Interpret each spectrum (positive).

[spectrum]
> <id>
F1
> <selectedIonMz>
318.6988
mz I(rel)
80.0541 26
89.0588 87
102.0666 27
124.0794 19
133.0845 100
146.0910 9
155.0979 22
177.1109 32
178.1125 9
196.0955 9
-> Fragments with one fitting formula: 89.0588 C4H9O2+. No confident formula. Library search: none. Retention 3.2 min.

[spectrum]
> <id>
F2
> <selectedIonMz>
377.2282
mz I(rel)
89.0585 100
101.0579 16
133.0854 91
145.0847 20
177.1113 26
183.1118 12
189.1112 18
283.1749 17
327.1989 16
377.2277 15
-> Best ion formula, uncertain: C17H33N2O7+. This spectrum alone may not be enough to confirm it. (p = 0.62). Retention 3.3 min.
Peak formulas, by exact mass: 89.0585: C4H9O2+ | 133.0854: C6H13O3+ | 145.0847: C7H13O3+ | 177.1113: C8H17O4+ | 183.1118: C9H15N2O2+ | 189.1112: C9H17O4+ | 283.1749: C12H27O7+ (C5H6N2 lost) | 377.2277: C17H33N2O7+ precursor

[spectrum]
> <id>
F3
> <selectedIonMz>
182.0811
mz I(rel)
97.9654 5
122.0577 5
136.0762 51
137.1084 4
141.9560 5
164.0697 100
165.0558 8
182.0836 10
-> Ion C9H12NO3+, likely [M+H]+ of C9H11NO3; structure open. This scan alone may not settle the call. (p = 0.82). Retention 3.3 min.
Peak formulas, by exact mass: 136.0762: C8H10NO+ (CH2O2 lost) | 164.0697: C9H10NO2+ (H2O lost)

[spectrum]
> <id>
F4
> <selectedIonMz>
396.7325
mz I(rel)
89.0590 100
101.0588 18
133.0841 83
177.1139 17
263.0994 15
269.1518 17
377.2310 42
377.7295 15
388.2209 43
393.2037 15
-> Fragments with one fitting formula: 89.0590 C4H9O2+. No confident formula. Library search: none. Retention 3.3 min.

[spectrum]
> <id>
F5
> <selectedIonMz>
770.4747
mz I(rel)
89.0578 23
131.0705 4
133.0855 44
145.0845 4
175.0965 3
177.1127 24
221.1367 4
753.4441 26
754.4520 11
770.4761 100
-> Best ion formula, uncertain: C33H72NO18+. (p = 0.58). Retention 3.3 min.
Peak formulas, by exact mass: 131.0705: C6H11O3+ | 133.0855: C6H13O3+ | 145.0845: C7H13O3+ | 175.0965: C8H15O4+ | 221.1367: C10H21O5+ | 753.4441: C33H69O18+ (NH3 lost) | 770.4761: C33H72NO18+ precursor

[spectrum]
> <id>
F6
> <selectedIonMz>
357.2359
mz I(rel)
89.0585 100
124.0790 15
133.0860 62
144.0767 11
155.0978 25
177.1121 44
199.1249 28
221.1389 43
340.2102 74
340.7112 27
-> Precursor loses NH3 to 340.2102. Fragments with one fitting formula: 133.0860 C6H13O3+, 89.0585 C4H9O2+. Tentative formulas, best first: C18H33N2O5+ 0.68. If right, neutral C18H32N2O5, [M+H]+. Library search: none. Retention 3.3 min.

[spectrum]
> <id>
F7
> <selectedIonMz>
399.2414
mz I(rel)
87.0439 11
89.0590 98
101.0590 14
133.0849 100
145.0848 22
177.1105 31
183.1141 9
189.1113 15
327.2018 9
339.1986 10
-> Fragments with one fitting formula: 89.0590 C4H9O2+, 87.0439 C4H7O2+. No confident formula. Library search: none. Retention 3.3 min.

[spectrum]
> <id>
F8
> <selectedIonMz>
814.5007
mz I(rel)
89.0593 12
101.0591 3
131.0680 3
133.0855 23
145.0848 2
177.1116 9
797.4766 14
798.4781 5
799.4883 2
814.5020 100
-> Best ion formula, uncertain: C35H76NO19+. This scan alone may not settle the call. (p = 0.58). Retention 3.3 min.
Structure candidates for C35H72O19 [M+NH4]+, most likely first: OCCOCCOCCOCCOCC(COCCOCCOCCO)(COCCOCCOCCOCCO)COCCOCCOCCOCCO 0.20 | other 0.80
Peak formulas, by exact mass: 89.0593: C4H9O2+ | 101.0591: C5H9O2+ | 133.0855: C6H13O3+ | 145.0848: C7H13O3+ | 177.1116: C8H17O4+ | 814.5020: C35H76NO19+ precursor

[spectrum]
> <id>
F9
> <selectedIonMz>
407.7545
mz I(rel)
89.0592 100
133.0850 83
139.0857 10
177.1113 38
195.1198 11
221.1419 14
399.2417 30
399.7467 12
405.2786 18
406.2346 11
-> Fragments with one fitting formula: 89.0592 C4H9O2+. No confident formula. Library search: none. Retention 3.3 min.

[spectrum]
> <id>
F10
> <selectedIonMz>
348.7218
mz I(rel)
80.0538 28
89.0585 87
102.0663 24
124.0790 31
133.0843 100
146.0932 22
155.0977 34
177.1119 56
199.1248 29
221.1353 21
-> Fragments with one fitting formula: 89.0585 C4H9O2+. No confident formula. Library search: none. Retention 3.3 min.

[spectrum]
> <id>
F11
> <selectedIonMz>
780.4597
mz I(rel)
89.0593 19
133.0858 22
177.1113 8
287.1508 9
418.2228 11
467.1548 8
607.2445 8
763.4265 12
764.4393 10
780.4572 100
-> Fragments with one fitting formula: 133.0858 C6H13O3+, 89.0593 C4H9O2+. No confident formula. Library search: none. Retention 3.3 min.

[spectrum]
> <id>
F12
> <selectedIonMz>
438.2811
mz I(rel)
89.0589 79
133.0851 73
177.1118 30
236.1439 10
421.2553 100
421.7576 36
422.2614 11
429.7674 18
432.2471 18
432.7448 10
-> Precursor loses NH3 to 421.2553. Fragments with one fitting formula: 89.0589 C4H9O2+. Tentative formulas, best first: C19H40N3O8+ 0.26. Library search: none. Retention 3.4 min.

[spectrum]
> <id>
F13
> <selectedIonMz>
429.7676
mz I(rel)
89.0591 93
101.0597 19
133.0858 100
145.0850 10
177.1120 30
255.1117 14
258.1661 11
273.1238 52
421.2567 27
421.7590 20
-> Fragments with one fitting formula: 133.0858 C6H13O3+, 101.0597 C5H9O2+, 89.0591 C4H9O2+. No confident formula. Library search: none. Retention 3.4 min.

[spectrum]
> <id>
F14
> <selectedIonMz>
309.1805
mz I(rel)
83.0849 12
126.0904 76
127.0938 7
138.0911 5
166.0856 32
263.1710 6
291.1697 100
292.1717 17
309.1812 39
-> Best ion formula, uncertain: C16H25N2O4+. This scan alone may not settle the call. (p = 0.88). Retention 3.4 min.
Peak formulas, by exact mass: 83.0849: C6H11+ | 126.0904: C7H12NO+ | 138.0911: C8H12NO+ | 166.0856: C9H12NO2+ | 291.1697: C16H23N2O3+ (H2O lost) | 309.1812: C16H25N2O4+ precursor

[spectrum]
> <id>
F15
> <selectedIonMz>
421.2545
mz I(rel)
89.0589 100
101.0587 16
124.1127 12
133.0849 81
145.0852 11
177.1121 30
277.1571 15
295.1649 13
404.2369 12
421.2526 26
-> Fragments with one fitting formula: 124.1127 C8H14N+, 89.0589 C4H9O2+. No confident formula. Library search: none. Retention 3.4 min.

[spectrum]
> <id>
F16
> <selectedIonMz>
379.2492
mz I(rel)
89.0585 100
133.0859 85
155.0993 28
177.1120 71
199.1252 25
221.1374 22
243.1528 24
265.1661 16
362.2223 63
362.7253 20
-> Best ion formula, uncertain: C22H35O5+. This scan alone may not settle the call. (p = 0.68). Retention 3.4 min.

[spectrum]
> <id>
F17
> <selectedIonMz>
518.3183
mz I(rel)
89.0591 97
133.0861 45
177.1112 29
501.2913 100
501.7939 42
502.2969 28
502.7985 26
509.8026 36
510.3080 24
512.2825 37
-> Best ion formula, uncertain: C22H48NO12+. This scan alone may not settle the call. Retention 3.4 min.

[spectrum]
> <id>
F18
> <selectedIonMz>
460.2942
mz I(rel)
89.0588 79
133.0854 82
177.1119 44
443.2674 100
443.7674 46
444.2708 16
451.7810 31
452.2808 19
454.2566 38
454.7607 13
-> Precursor loses NH3 to 443.2674. Fragments with one fitting formula: 89.0588 C4H9O2+. No confident formula. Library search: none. Retention 3.4 min.

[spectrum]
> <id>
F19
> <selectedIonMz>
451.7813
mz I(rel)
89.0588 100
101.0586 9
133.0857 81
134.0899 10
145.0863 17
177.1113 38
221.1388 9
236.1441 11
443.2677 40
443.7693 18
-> Fragments with one fitting formula: 145.0863 C7H13O3+, 133.0857 C6H13O3+, 89.0588 C4H9O2+. No confident formula. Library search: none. Retention 3.4 min.

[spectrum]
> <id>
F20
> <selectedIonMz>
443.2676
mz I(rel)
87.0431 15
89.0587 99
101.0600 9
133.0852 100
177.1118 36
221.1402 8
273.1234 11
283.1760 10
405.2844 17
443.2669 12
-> Fragments with one fitting formula: 101.0600 C5H9O2+, 89.0587 C4H9O2+, 87.0431 C4H7O2+. No confident formula. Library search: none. Retention 3.4 min.

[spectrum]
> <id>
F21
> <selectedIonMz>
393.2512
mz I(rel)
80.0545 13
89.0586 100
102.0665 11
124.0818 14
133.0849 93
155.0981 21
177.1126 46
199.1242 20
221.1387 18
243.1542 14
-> Fragments with one fitting formula: 89.0586 C4H9O2+. No confident formula. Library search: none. Retention 3.4 min.

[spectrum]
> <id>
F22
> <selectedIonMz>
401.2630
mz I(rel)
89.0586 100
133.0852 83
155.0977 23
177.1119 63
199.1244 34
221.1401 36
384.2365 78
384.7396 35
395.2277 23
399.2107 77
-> Best ion formula, uncertain: C20H37N2O6+. This scan alone may not settle the call. (p = 0.57). Retention 3.4 min.
Peak formulas, by exact mass: 89.0586: C4H9O2+ | 133.0852: C6H13O3+ | 177.1119: C8H17O4+ | 221.1401: C13H19NO2+• | 384.2365: C20H34NO6+ (NH3 lost)

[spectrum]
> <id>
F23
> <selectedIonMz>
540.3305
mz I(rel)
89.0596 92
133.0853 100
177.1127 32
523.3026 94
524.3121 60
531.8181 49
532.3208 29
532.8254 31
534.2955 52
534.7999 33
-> Precursor loses NH3 to 523.3026. Fragments with one fitting formula: 89.0596 C4H9O2+. No confident formula. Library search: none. Retention 3.4 min.

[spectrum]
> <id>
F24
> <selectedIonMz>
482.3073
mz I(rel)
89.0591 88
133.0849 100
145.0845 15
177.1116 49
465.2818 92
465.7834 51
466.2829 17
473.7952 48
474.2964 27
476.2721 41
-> Precursor loses NH3 to 465.2818. Fragments with one fitting formula: 89.0591 C4H9O2+. Tentative formulas, best first: C24H45NNaO7+ 0.17. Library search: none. Retention 3.4 min.

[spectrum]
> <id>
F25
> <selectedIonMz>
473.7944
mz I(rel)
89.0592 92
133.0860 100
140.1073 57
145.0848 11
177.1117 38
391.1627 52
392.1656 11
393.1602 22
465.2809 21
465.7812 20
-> Fragments with one fitting formula: 140.1073 C8H14NO+, 133.0860 C6H13O3+, 89.0592 C4H9O2+. No confident formula. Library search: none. Retention 3.4 min.

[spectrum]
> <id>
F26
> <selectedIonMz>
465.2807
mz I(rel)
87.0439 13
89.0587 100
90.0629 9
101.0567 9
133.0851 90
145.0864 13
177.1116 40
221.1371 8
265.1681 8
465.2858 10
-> Fragments with one fitting formula: 89.0587 C4H9O2+, 87.0439 C4H7O2+. No confident formula. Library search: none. Retention 3.4 min.

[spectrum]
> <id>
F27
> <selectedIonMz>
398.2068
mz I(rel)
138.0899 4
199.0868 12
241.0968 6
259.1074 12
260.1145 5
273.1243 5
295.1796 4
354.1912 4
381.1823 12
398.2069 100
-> Ion C22H28N3O4+, likely [M+H]+ of C22H27N3O4; structure open. Class: Tetrapyrroles and derivatives. (p = 0.86). Retention 3.4 min.
Peak formulas, by exact mass: 199.0868: C12H11N2O+ | 241.0968: C14H13N2O2+ | 259.1074: C14H15N2O3+ | 260.1145: C14H16N2O3+• | 295.1796: C19H23N2O+ | 354.1912: C21H26N2O3+• | 398.2069: C22H28N3O4+ precursor

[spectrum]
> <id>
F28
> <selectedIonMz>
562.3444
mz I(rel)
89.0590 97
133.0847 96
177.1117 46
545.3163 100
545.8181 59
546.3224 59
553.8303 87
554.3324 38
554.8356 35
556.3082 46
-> Ion C24H52NO13+, likely [M+NH4]+ of C24H48O13; structure open. This scan alone may not settle the call. (p = 0.85). Retention 3.5 min.
Structure candidates for C24H48O13 [M+NH4]+, most likely first: CC(=O)OCCOCCOCCOCCOCCOCCOCCOCCOCCOCCOCCO (in silico) 0.17 | other 0.83
Peak formulas, by exact mass: 89.0590: C4H9O2+ | 133.0847: C6H13O3+ | 177.1117: C8H17O4+ | 545.3163: C24H49O13+ (NH3 lost)

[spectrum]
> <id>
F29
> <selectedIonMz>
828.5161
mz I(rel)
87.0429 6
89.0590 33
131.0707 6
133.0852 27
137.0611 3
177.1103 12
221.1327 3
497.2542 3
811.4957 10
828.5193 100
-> Tentatively OCCOCCOCCOCCOCCOCCOCCOCCOCCOCCOCCOCCOCCOCCOCCOCCOCCOCCO (C36H74O19, [M+NH4]+). Class: Organooxygen compounds. (p = 0.59). Retention 3.5 min.
Structure candidates for C36H74O19 [M+NH4]+, most likely first: OCCOCCOCCOCCOCCOCCOCCOCCOCCOCCOCCOCCOCCOCCOCCOCCOCCOCCO 0.59 | other 0.41
Peak formulas, by exact mass: 87.0429: C4H7O2+ | 89.0590: C4H9O2+ | 131.0707: C6H11O3+ | 133.0852: C6H13O3+ | 221.1327: C17H17+ | 828.5193: C36H78NO19+ precursor

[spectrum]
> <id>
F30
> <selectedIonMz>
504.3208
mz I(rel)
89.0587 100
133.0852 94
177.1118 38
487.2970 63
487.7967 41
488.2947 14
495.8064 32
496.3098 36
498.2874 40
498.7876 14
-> Fragments with one fitting formula: 89.0587 C4H9O2+. No confident formula. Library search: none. Retention 3.5 min.

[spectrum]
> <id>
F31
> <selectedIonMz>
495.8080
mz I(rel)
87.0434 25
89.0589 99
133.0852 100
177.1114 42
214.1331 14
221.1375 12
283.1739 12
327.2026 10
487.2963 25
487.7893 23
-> Fragments with one fitting formula: 89.0589 C4H9O2+, 87.0434 C4H7O2+. No confident formula. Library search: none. Retention 3.5 min.

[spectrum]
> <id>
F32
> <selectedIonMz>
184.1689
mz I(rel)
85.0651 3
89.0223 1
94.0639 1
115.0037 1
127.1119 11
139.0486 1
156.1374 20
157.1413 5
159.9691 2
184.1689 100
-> Ion C11H22NO+, likely [M+H]+ of C11H21NO; structure open. (p = 0.83). Retention 3.5 min.
Structure candidates for C11H21NO [M+H]+, most likely first: N-cyclopropyloctanamide, CCCCCCCC(=O)NC1CC1 0.11 | other 0.89
Peak formulas, by exact mass: 85.0651: C5H9O+ (C6H13N lost) | 94.0639: C6H8N+ (C5H14O lost) | 127.1119: C8H15O+ (C3H7N lost) | 156.1374: C9H18NO+ (C2H4 lost) | 184.1689: C11H22NO+ precursor

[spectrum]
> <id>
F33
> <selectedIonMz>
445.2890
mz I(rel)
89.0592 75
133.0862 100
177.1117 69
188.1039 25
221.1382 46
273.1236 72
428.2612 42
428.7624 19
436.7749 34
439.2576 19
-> Precursor loses NH3 to 428.2612. Fragments with one fitting formula: 133.0862 C6H13O3+, 89.0592 C4H9O2+. No confident formula. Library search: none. Retention 3.5 min.

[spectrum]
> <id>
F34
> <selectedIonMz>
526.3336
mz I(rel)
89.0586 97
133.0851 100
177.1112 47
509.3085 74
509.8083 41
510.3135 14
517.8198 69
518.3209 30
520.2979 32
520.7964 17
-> Fragments with one fitting formula: 89.0586 C4H9O2+. Tentative formulas, best first: C26H49NNaO8+ 0.09. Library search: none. Retention 3.5 min.

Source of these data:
Sample origin: Homo sapiens
Instrument: maXis
Study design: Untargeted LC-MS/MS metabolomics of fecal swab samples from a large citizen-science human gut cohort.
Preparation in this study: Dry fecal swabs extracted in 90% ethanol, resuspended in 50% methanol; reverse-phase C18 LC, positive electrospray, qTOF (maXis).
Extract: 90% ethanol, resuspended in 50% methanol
Clinical group: unhealthy (not otherwise specified)
Material: feces
Data set: AmericanGut3K dataset
Accession: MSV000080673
